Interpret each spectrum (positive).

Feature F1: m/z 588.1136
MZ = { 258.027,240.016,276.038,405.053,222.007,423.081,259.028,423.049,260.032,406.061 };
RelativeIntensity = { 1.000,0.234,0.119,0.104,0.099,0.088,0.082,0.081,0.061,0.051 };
Formula candidates: C27H26NO12S+ 0.16. It comes off at 90 s.

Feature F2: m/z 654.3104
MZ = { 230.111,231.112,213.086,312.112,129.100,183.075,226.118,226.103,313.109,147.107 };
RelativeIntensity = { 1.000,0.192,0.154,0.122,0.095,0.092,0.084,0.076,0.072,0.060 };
Unknown. It comes off at 165 s.

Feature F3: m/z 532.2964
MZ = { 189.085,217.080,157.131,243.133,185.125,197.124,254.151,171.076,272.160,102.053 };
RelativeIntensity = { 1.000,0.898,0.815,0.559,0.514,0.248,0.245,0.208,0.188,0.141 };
Best ion formula, uncertain: C26H46NO8S+. A better scan would help confirm this. Much of the strong signal is not assigned to this ion. It comes off at 174 s.

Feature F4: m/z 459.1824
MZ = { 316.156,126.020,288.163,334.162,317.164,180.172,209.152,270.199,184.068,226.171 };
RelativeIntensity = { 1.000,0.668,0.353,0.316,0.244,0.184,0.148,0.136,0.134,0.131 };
Ion C17H35N2O8S2+, likely [M+H]+ of C17H34N2O8S2; structure open. A better scan would help confirm this. (p = 0.84). It comes off at 192 s.
Candidates for C17H34N2O8S2 [M+H]+, with the chance of each: O=C(CCCCCCCCCCCC(=O)NCCS(=O)(=O)O)NCCS(=O)(=O)O (in silico) 16% | something else 84%
Peak formulas, by exact mass: 126.020 = C2H8NO3S+ | 180.172 = C12H22N+ | 209.152 = C13H21O2+ | 288.163 = C14H26NO3S+ (loss of C3H9NO5S) | 316.156 = C15H26NO4S+ (loss of C2H9NO4S)

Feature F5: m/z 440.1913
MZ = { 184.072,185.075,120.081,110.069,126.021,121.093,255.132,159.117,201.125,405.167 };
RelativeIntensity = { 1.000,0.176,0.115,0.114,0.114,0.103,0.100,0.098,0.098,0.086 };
Unknown. It comes off at 209 s.

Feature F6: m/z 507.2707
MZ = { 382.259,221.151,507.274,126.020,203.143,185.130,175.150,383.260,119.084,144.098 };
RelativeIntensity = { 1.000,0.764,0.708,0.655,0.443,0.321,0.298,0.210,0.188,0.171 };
Best ion formula, uncertain: C23H43N2O8S+. (p = 0.54). It comes off at 227 s.
Candidates for C23H42N2O8S [M+H]+, with the chance of each: C[N+](C)(C)CC(CC(=O)[O-])OC(=O)CCCCCCCC=CCCCC(=O)NCCS(=O)(=O)O (in silico) 19% | something else 81%
Peak formulas, by exact mass: 119.084 = C9H11+ | 126.020 = C2H8NO3S+ | 175.150 = C10H23S+ | 185.130 = C14H17+ | 221.151 = C14H21O2+ | 507.274 = C23H43N2O8S+ (precursor)

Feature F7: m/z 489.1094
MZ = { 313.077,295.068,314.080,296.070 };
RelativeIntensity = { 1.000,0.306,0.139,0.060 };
Best ion formula, uncertain: C20H20F3N2O9+. Class: Organooxygen compounds. (p = 0.53). It comes off at 240 s.
Candidates for C20H19F3N2O9 [M+H]+, with the chance of each: Cc1c(Nc2ncc(O)cc2C(=O)OC2OC(C(=O)O)C(O)C(O)C2O)cccc1C(F)(F)F 14% | something else 86%
Peak formulas, by exact mass: 313.077 = C14H12F3N2O3+ (loss of C6H8O6)

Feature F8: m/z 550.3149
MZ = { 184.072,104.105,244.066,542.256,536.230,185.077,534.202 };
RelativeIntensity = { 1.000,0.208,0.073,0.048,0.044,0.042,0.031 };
Ion C26H49NO9P+, likely [M+H]+ of C26H48NO9P; structure open. Class: Glycerophospholipids. (p = 0.82). It comes off at 262 s.
Peak formulas, by exact mass: 104.105 = C5H14NO+ | 184.072 = C5H15NO4P+

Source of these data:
Source given for the study: animalia
Acquired on: maXis
Preparation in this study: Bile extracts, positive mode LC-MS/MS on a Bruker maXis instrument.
Method: positive mode LC-MS/MS, maXis
Material: bile
Project: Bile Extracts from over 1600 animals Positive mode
Keywords: Bile Acids, Animals, Bile Salts
